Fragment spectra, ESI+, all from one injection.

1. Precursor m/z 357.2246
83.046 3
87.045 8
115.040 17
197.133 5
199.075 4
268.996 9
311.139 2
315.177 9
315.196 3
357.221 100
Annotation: Mass differences fit C3H6 to 315.177. Small ions: 115.040 C5H7O3+, 87.045 C4H7O2+. Elutes at 1236 s.

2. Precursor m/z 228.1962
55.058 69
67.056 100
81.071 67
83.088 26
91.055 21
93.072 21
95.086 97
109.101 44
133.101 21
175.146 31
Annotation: Composition C13H26NO2+; not identified further. Estimated probability 1.00. Elutes at 1297 s.
Peak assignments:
81.071 = C6H9+
91.055 = C7H7+
95.086 = C7H11+
109.101 = C8H13+
133.101 = C10H13+ (C3H13NO2 lost)

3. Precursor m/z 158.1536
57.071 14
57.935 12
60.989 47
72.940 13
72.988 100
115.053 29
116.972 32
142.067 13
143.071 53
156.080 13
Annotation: Best ion formula, uncertain: C9H20NO+. This spectrum alone may not be enough to confirm it. Some main peaks are unassigned, so the spectrum may be mixed. Elutes at 1262 s.

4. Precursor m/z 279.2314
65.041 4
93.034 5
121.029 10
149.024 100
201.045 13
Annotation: Best ion formula, uncertain: C18H31O2+. This spectrum alone may not be enough to confirm it. Some main peaks are unassigned, so the spectrum may be mixed. Elutes at 1253 s.

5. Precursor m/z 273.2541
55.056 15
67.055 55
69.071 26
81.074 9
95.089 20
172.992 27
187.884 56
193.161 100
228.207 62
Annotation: Small ions: 69.071 C5H9+, 67.055 C5H7+. Elutes at 1291 s.

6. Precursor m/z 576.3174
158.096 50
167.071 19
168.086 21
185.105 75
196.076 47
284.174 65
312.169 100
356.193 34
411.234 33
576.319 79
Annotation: Ion C32H42N5O5+, likely [M+H]+ of C32H41N5O5; structure open. Estimated probability 0.88. Elutes at 1305 s.
Ranked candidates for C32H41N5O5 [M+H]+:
0.15 CC(C)C(NC(=O)C(NC(=O)C1Cc2c([nH]c3ccccc23)CN1C)C(C)C)C(=O)NC(Cc1ccccc1)C(=O)O (in silico)
0.85 none of these
Peak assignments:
158.096 = C11H12N+
167.071 = C9H11O3+
168.086 = C5H14NO5+
196.076 = C13H10NO+
356.193 = C15H26N5O5+
411.234 = C29H31O2+
576.319 = precursor

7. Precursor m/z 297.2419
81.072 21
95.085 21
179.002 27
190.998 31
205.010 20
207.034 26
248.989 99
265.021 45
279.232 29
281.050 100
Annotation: Best ion formula, uncertain: C18H33O3+. Some main peaks are unassigned, so the spectrum may be mixed. Elutes at 1253 s.

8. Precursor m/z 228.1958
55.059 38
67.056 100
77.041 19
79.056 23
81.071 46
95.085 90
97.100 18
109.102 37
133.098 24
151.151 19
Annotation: Composition C13H26NO2+; not identified further. A better scan would help confirm this. Some main peaks are unassigned, so the spectrum may be mixed. Elutes at 1287 s.

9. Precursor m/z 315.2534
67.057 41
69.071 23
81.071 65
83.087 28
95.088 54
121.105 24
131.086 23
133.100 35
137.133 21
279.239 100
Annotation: Composition C18H35O4+; not identified further. A better scan would help confirm this. Some main peaks are unassigned, so the spectrum may be mixed. Elutes at 1285 s.

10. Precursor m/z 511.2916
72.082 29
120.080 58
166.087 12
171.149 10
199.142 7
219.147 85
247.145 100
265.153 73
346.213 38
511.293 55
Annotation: Likely Bilaid A, CC(C)C(NC(=O)C(N)Cc1ccccc1)C(=O)NC(C(=O)NC(Cc1ccccc1)C(=O)O)C(C)C or a close isomer (C28H38N4O5, [M+H]+). Estimated probability 0.71. Elutes at 1230 s.
Ranked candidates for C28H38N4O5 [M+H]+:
0.71 Bilaid A, CC(C)C(NC(=O)C(N)Cc1ccccc1)C(=O)NC(C(=O)NC(Cc1ccccc1)C(=O)O)C(C)C
0.29 none of these
Peak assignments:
72.082 = C4H10N+
120.080 = C8H10N+
166.087 = C9H12NO2+
171.149 = C9H19N2O+
247.145 = C14H19N2O2+
265.153 = C9H21N4O5+
346.213 = C19H28N3O3+
511.293 = precursor

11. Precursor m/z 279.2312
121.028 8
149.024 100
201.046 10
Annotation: Composition C18H31O2+; not identified further. A better scan would help confirm this. Some main peaks are unassigned, so the spectrum may be mixed. Elutes at 1284 s.

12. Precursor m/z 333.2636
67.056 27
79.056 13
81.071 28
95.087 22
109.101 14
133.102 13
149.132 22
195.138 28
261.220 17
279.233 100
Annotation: Composition C18H37O5+; not identified further. A better scan would help confirm this. Elutes at 1241 s.

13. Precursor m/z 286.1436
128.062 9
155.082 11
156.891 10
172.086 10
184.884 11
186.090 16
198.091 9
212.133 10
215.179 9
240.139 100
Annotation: Ion C17H20NO3+, likely [M+H]+ of C17H19NO3; structure open. Estimated probability 0.86. Elutes at 1251 s.
Peak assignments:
198.091 = C13H12NO+ (C4H8O2 lost)
240.139 = C16H18NO+ (CH2O2 lost)

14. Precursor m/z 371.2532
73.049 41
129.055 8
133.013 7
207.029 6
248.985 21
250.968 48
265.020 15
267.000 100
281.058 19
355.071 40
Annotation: Likely siloxane background ion. Estimated probability 0.95. Elutes at 1246 s.

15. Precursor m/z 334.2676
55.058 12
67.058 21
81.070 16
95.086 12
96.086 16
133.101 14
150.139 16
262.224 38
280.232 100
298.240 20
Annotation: Small ions: 95.086 C7H11+, 81.070 C6H9+. Elutes at 1271 s.

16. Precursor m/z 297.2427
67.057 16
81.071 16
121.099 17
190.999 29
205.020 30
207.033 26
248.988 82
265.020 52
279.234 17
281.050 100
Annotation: Best ion formula, uncertain: C18H33O3+. This spectrum alone may not be enough to confirm it. Some main peaks are unassigned, so the spectrum may be mixed. Elutes at 1311 s.

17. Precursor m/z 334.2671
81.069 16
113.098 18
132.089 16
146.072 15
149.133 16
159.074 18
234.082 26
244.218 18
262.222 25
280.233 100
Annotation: No confident match or formula. Elutes at 1273 s.

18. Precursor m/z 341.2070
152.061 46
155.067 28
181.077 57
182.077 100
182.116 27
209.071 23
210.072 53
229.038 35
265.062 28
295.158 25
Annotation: No annotation. Elutes at 1268 s.

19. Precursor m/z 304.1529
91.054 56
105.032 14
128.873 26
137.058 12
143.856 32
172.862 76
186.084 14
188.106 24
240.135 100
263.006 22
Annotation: Best ion formula, uncertain: C17H22NO4+. This ion alone may not settle the call. Elutes at 1246 s.

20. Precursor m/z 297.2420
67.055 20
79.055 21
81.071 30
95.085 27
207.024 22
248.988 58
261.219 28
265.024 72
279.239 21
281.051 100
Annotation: Best ion formula, uncertain: C18H33O3+. Some main peaks are unassigned, so the spectrum may be mixed. Elutes at 1284 s.

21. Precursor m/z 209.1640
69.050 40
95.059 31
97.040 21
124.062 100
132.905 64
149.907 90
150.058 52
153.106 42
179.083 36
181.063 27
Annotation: Small ions: 97.040 C4H5N2O+. Elutes at 1257 s.

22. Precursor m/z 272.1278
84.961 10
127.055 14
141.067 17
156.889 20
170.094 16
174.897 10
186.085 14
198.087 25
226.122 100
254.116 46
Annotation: Ion C16H18NO3+, likely [M+H]+ of C16H17NO3; structure open. Elutes at 1261 s.

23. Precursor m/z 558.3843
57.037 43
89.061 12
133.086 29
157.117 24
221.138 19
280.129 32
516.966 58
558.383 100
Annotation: Best ion formula, uncertain: C26H56NO11+. Elutes at 1233 s.

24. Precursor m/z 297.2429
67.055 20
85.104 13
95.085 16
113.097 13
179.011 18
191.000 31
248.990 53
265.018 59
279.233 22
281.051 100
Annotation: Best ion formula, uncertain: C18H33O3+. Some main peaks are unassigned, so the spectrum may be mixed. Elutes at 1271 s.

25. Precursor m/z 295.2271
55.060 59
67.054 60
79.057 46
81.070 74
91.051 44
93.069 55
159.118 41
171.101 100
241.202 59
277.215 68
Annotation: Composition C18H31O3+; not identified further. Elutes at 1230 s.

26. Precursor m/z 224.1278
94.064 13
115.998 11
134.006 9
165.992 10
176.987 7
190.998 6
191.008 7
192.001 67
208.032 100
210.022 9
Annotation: Best ion formula, uncertain: C12H18NO3+. A better scan would help confirm this. Some main peaks are unassigned, so the spectrum may be mixed. Elutes at 1234 s.

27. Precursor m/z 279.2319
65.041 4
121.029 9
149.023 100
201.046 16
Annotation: Composition C18H31O2+; not identified further. A better scan would help confirm this. Some main peaks are unassigned, so the spectrum may be mixed. Elutes at 1311 s.

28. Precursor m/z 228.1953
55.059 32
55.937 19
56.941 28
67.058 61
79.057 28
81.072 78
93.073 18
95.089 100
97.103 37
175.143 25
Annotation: Composition C13H26NO2+; not identified further. Some main peaks are unassigned, so the spectrum may be mixed. Elutes at 1284 s.

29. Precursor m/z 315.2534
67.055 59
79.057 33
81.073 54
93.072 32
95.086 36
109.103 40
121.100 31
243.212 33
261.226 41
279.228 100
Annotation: Best ion formula, uncertain: C18H35O4+. A better scan would help confirm this. Elutes at 1295 s.

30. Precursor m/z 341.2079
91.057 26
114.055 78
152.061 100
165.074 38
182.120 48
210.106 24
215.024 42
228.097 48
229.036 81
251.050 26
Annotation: Small ions: 114.055 C5H8NO2+. Elutes at 1255 s.

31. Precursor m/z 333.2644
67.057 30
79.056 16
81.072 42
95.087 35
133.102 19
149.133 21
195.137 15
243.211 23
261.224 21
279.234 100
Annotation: Best ion formula, uncertain: C18H37O5+. This ion alone may not settle the call. Estimated probability 0.79. Elutes at 1272 s.
Peak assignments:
95.087 = C7H11+
133.102 = C10H13+
149.133 = C11H17+
243.211 = C18H27+ (H10O5 lost)
279.234 = C18H31O2+ (3 H2O lost)

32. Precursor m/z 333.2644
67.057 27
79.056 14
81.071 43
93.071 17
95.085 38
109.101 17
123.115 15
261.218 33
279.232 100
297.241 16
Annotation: Best ion formula, uncertain: C18H37O5+. This ion alone may not settle the call. Estimated probability 0.55. Elutes at 1295 s.
Peak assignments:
81.071 = C6H9+
93.071 = C7H9+
95.085 = C7H11+
109.101 = C8H13+
279.232 = C18H31O2+ (3 H2O lost)
297.241 = C18H33O3+ (2 H2O lost)

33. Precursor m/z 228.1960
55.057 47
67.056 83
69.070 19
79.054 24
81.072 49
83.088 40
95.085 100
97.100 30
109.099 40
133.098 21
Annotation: Composition C13H26NO2+; not identified further. A better scan would help confirm this. Some main peaks are unassigned, so the spectrum may be mixed. Elutes at 1291 s.

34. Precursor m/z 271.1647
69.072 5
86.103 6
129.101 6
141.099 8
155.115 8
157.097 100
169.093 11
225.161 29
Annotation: Mass differences fit CH2O2 to 225.161. Formula candidates: C13H23N2O4+ (40% of fragment height). Top candidate: [M+H]+ of C13H22N2O4. Assuming C13H23N2O4+: peaks explained: 225.161 C12H21N2O2+, 157.097 C7H13N2O2+. Elutes at 1237 s.

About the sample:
Source given for the study: vinegar
Acquired on: Agilent 5977B,  TripleTOF5600
Material: commercial vinegar
Study: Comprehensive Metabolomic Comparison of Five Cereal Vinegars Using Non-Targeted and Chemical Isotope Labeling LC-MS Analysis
